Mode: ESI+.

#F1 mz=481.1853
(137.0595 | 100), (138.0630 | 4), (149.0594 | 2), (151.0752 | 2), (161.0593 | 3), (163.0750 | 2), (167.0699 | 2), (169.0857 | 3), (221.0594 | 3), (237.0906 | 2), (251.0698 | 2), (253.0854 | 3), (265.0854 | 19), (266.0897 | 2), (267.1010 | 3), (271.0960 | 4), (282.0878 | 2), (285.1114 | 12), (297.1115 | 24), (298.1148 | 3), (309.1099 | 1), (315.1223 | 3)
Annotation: Tentative composition C27H29O8+. (p = 0.86). It comes off at 8.2 min.
Peaks: m/z 137.0595 C8H9O2+; m/z 265.0854 C17H13O3+; m/z 271.0960 C16H15O4+; m/z 285.1114 C17H17O4+; m/z 297.1115 C18H17O4+

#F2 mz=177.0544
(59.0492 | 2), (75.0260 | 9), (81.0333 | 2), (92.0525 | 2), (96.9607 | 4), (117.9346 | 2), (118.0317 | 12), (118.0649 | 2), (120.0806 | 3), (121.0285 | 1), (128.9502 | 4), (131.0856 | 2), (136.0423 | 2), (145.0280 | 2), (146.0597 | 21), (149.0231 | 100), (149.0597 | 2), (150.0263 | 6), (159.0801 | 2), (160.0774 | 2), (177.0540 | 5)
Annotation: [M+H-H2O]+ of C10H10O4; probably Monoethyl phthalate, CCOC(=O)c1ccccc1C(=O)O or a near isomer. (p = 0.87). It comes off at 8.2 min.
Ranked candidates for C10H10O4 [M+H-H2O]+: Monoethyl phthalate, CCOC(=O)c1ccccc1C(=O)O, p=0.30; other, p=0.70
Peaks: m/z 149.0231 C8H5O3+; m/z 177.0540 C10H9O3+ (precursor)

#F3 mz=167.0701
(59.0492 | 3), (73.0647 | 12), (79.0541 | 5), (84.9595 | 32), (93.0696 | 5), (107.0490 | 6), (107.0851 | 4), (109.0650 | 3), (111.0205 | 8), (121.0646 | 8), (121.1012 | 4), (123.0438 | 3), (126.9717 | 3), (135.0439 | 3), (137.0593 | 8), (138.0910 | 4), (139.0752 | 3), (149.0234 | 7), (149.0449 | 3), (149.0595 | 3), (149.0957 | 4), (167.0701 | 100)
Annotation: Likely formula C9H10O3 ([M+H]+, ion C9H11O3+). It comes off at 8.3 min.

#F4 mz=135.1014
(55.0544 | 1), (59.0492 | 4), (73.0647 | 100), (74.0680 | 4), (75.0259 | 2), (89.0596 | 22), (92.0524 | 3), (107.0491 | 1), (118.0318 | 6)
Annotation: Likely 2-(2-Ethoxyethoxy)ethanol, CCOCCOCCO (C6H14O3, [M+H]+). Likely class: Organooxygen compounds. (p = 0.80). It comes off at 8.1 min.
Ranked candidates for C6H14O3 [M+H]+: 2-(2-Ethoxyethoxy)ethanol, CCOCCOCCO, p=0.80; other, p=0.20
Peaks: m/z 73.0647 C4H9O+ from *CCOCC; m/z 89.0596 C4H9O2+

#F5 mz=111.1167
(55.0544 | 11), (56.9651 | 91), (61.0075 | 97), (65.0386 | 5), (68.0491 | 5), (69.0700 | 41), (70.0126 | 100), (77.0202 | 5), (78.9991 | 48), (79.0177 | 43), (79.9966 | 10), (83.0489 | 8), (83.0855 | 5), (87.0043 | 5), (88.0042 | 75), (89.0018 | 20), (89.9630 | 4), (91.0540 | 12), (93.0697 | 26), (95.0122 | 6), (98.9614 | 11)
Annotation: Tentative composition C8H15+. Possibly formed in the source. Some main peaks are unassigned, so the spectrum may be mixed. It comes off at 8.3 min.

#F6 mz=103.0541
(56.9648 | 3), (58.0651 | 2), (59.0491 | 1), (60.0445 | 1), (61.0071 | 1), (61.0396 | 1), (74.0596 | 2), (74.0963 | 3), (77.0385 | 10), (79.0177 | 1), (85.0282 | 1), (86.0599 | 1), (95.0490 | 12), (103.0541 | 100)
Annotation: Composition C8H7+; not identified further. Another ion of the same compound would help confirm this. It comes off at 8.4 min.

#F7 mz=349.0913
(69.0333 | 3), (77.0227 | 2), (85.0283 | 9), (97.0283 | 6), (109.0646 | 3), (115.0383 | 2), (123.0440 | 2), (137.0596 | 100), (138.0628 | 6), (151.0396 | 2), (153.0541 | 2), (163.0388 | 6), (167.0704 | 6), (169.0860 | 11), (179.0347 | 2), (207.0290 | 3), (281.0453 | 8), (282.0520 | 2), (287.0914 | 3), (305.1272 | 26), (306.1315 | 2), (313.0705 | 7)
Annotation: Tentative composition C17H17O8+. (p = 0.81). It comes off at 8.3 min.
Peaks: m/z 85.0283 C4H5O2+; m/z 97.0283 C5H5O2+; m/z 137.0596 C8H9O2+; m/z 163.0388 C9H7O3+; m/z 167.0704 C9H11O3+; m/z 169.0860 C9H13O3+; m/z 313.0705 C17H13O6+

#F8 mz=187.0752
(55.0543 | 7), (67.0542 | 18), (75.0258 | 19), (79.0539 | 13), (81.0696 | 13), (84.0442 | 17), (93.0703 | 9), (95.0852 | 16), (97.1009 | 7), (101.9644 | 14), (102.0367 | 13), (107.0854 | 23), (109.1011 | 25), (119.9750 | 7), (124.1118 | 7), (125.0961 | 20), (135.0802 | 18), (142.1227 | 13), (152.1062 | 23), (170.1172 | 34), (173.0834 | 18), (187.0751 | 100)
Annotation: Composition C12H11O2+; not identified further. Another ion of the same compound would help confirm this. It comes off at 8.2 min.

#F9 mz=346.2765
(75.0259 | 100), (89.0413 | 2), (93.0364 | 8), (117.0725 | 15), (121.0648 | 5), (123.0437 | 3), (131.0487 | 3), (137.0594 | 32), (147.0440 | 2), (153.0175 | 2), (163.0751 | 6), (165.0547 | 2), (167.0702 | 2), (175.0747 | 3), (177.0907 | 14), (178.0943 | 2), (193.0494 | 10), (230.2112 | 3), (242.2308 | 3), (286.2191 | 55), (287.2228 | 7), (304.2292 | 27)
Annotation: Losses from the precursor: C3H6 to 304.2292. Small ions: 121.0648 C8H9O+. It comes off at 8.2 min.

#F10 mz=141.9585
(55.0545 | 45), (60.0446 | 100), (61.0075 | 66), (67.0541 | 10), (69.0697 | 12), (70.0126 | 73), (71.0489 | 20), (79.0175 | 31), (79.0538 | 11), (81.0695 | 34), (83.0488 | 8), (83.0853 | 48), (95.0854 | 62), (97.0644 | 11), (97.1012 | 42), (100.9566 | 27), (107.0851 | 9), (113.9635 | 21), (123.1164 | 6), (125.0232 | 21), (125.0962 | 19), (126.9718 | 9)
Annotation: Reads as iron adduct ion (FeC3H4NO2+). This scan alone may not settle the call. (p = 0.95). It comes off at 8.2 min.

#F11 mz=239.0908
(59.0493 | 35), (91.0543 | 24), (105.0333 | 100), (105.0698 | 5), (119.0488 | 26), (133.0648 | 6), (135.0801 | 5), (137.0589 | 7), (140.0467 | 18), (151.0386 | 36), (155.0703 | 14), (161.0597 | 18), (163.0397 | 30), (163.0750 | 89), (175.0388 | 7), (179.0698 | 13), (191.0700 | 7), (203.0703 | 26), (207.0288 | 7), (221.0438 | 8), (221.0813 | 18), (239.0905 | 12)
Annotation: Likely formula C12H14O5 ([M+H]+, ion C12H15O5+). This scan alone may not settle the call. (p = 0.75). It comes off at 8.3 min.
Peaks: m/z 59.0493 C3H7O+; m/z 91.0543 C7H7+; m/z 105.0333 C7H5O+; m/z 105.0698 C8H9+; m/z 119.0488 C8H7O+; m/z 133.0648 C9H9O+; m/z 135.0801 C9H11O+; m/z 137.0589 C8H9O2+; m/z 140.0467 C7H8O3+•; m/z 151.0386 C8H7O3+; m/z 155.0703 C8H11O3+; m/z 161.0597 C10H9O2+; m/z 163.0397 C9H7O3+; m/z 163.0750 C10H11O2+; m/z 175.0388 C10H7O3+; m/z 179.0698 C10H11O3+; m/z 191.0700 C11H11O3+; m/z 203.0703 C12H11O3+; m/z 221.0813 C12H13O4+; m/z 239.0905 C12H15O5+ (precursor)

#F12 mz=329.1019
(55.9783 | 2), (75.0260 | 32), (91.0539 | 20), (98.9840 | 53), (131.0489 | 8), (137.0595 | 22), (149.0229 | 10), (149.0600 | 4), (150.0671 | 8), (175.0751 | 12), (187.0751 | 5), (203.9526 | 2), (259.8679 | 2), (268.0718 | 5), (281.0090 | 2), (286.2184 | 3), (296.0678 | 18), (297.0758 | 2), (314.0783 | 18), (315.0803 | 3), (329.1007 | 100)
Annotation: Composition C18H17O6+; not identified further. This scan alone may not settle the call. (p = 0.91). It comes off at 8.3 min.
Peaks: m/z 91.0539 C7H7+; m/z 131.0489 C9H7O+; m/z 137.0595 C8H9O2+; m/z 149.0229 C8H5O3+; m/z 149.0600 C9H9O2+; m/z 150.0671 C9H10O2+•; m/z 175.0751 C11H11O2+; m/z 187.0751 C12H11O2+; m/z 296.0678 C17H12O5+•; m/z 297.0758 C17H13O5+; m/z 314.0783 C17H14O6+•; m/z 329.1007 C18H17O6+ (precursor)

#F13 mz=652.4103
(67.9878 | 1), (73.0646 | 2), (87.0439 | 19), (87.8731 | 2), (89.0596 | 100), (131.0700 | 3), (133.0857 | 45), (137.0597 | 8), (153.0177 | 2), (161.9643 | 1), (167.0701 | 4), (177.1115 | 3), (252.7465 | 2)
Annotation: Likely HO-PEG14-OH, OCCOCCOCCOCCOCCOCCOCCOCCOCCOCCOCCOCCOCCOCCO (C28H58O15, [M+NH4]+). Likely class: Organooxygen compounds. (p = 0.85). It comes off at 8.3 min.
Ranked candidates for C28H58O15 [M+NH4]+: HO-PEG14-OH, OCCOCCOCCOCCOCCOCCOCCOCCOCCOCCOCCOCCOCCOCCO, p=0.85; other, p=0.15
Peaks: m/z 87.0439 C4H7O2+; m/z 89.0596 C4H9O2+ from *CCOCCO; m/z 133.0857 C6H13O3+ from *CCOCCOCCO; m/z 137.0597 C8H9O2+

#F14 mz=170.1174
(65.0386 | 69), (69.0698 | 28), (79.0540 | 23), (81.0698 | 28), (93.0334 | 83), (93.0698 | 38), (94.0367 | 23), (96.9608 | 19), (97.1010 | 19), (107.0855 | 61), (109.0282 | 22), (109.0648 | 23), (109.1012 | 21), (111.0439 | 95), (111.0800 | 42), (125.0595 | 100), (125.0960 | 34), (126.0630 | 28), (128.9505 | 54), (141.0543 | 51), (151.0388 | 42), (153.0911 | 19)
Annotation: Likely formula C9H12O2 ([M+NH4]+, ion C9H16NO2+). (p = 0.78). It comes off at 8.2 min.
Peaks: m/z 65.0386 C5H5+; m/z 69.0698 C5H9+; m/z 79.0540 C6H7+; m/z 81.0698 C6H9+; m/z 93.0334 C6H5O+; m/z 93.0698 C7H9+; m/z 97.1010 C7H13+; m/z 107.0855 C8H11+; m/z 109.0648 C7H9O+; m/z 109.1012 C8H13+; m/z 111.0439 C6H7O2+; m/z 111.0800 C7H11O+; m/z 125.0595 C7H9O2+; m/z 125.0960 C8H13O+; m/z 153.0911 C9H13O2+

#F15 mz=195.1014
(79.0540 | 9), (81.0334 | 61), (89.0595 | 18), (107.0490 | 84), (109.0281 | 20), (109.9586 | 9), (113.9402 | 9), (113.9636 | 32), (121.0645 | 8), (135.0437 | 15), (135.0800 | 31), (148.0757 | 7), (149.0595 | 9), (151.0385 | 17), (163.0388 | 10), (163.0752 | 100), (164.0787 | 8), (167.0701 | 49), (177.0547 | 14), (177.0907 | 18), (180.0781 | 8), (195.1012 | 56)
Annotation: Composition C11H15O3+; not identified further. This scan alone may not settle the call. (p = 0.98). It comes off at 8.2 min.
Peaks: m/z 79.0540 C6H7+; m/z 81.0334 C5H5O+; m/z 107.0490 C7H7O+; m/z 109.0281 C6H5O2+; m/z 121.0645 C8H9O+; m/z 135.0437 C8H7O2+; m/z 135.0800 C9H11O+; m/z 149.0595 C9H9O2+; m/z 151.0385 C8H7O3+; m/z 163.0752 C10H11O2+; m/z 167.0701 C9H11O3+; m/z 177.0907 C11H13O2+; m/z 195.1012 C11H15O3+ (precursor)

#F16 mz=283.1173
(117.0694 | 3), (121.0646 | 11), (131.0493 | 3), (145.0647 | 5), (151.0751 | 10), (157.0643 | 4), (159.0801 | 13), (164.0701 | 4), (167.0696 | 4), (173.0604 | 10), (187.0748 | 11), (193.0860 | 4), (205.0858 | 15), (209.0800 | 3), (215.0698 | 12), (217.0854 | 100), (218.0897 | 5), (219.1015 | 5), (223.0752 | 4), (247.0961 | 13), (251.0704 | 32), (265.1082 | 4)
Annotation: Likely formula C14H18O6 ([M+H]+, ion C14H19O6+). (p = 0.85). It comes off at 8.3 min.
Peaks: m/z 121.0646 C8H9O+; m/z 145.0647 C10H9O+; m/z 151.0751 C9H11O2+; m/z 157.0643 C11H9O+; m/z 159.0801 C11H11O+; m/z 173.0604 C11H9O2+; m/z 187.0748 C12H11O2+; m/z 205.0858 C12H13O3+; m/z 215.0698 C13H11O3+; m/z 217.0854 C13H13O3+; m/z 219.1015 C13H15O3+; m/z 247.0961 C14H15O4+

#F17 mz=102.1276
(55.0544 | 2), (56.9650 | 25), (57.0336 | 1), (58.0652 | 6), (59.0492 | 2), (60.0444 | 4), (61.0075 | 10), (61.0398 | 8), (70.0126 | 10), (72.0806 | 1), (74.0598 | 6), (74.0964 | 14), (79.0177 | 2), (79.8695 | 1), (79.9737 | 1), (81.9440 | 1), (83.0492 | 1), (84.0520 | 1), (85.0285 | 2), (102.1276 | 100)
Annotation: Composition C6H16N+; not identified further. It comes off at 8.3 min.

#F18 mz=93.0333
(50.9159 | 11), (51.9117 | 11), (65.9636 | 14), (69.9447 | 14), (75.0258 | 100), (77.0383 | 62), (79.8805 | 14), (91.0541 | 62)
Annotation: Composition C6H5O+; not identified further. Another ion of the same compound would help confirm this. It comes off at 8.4 min.

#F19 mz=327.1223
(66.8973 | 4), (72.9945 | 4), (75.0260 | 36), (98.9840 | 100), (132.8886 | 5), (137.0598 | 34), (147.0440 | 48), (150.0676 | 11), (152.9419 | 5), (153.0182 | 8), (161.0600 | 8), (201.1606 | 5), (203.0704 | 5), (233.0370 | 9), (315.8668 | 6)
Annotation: Tentative composition C19H19O5+. Another ion of the same compound would help confirm this. It comes off at 8.1 min.

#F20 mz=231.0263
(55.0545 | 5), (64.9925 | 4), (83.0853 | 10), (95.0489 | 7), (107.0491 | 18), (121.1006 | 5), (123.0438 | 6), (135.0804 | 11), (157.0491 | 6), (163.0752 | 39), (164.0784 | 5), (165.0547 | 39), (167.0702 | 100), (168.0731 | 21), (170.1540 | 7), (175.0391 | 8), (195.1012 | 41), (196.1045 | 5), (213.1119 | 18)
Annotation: Tentative composition C10H8NaO5+. Another ion of the same compound would help confirm this. Some main peaks are unassigned, so the spectrum may be mixed. It comes off at 8.2 min.

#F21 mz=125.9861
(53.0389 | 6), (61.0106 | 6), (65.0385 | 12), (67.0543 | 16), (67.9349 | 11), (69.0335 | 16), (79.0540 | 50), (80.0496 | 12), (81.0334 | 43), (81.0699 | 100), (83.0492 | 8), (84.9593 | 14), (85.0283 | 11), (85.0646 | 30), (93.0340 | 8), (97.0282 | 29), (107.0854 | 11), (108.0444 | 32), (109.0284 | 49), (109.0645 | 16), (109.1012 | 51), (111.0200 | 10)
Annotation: Not annotated. It comes off at 8.1 min.

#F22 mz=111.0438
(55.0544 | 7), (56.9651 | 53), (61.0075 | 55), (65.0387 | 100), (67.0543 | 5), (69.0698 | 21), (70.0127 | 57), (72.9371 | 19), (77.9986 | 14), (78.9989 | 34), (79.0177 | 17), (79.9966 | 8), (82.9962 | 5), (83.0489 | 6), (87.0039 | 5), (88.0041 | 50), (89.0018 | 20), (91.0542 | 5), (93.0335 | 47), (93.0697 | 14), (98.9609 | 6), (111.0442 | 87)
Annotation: Composition C6H7O2+; not identified further. Possibly formed in the source. It comes off at 8.4 min.

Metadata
The study covers: Bacteria, Fungi
Mass spectrometer: Q Exactive Plus
Study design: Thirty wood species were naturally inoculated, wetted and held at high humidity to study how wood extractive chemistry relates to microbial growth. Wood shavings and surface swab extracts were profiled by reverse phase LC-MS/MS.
Sample metadata: material: wood shavings extract; method: reverse phase LC-MS/MS, Q Exactive Plus
Project: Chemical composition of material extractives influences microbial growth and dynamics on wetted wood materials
Keywords: metabolomics, built environment, wood
